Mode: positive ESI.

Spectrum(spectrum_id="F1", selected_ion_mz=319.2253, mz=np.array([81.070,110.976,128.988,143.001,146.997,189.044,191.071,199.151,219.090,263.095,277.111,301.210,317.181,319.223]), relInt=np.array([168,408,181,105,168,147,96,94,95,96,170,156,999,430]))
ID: Low-mass fragments fit 81.070 C6H9+. Formula: undetermined. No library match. Retention time: 7.1 min.

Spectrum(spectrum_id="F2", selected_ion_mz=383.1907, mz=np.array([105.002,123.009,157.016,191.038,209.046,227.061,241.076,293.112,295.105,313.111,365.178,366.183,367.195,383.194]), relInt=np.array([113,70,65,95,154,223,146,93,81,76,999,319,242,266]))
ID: Tentative composition C21H24FN4O2+. Confidence 0.50. Retention time: 7.3 min.
Fragment ions: m/z 157.016 C4H2FN4O2+; m/z 227.061 C13H8FN2O+; m/z 241.076 C14H10FN2O+; m/z 365.178 C21H22FN4O+

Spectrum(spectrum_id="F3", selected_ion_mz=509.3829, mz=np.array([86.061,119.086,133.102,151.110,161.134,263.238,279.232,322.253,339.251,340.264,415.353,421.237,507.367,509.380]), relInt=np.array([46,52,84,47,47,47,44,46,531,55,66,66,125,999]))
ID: Low-mass fragments fit 133.102 C10H13+, 119.086 C9H11+, 86.061 C4H8NO+. Formula: undetermined. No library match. Retention time: 8.7 min.

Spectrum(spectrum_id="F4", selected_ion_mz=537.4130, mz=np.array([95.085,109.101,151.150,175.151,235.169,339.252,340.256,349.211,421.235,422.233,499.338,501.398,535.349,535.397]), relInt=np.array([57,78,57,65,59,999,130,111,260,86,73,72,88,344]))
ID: Low-mass fragments fit 109.101 C8H13+, 95.085 C7H11+. Formula: undetermined. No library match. Retention time: 8.7 min.

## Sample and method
Organism or sample type: Homo sapiens
Acquired on: maXis
Material: blood plasma
Extract: ethanol-water (9:1)
Clinical group: HIV infection
Method: C18 reverse phase, positive ESI, Bruker maXis Impact HD
Study: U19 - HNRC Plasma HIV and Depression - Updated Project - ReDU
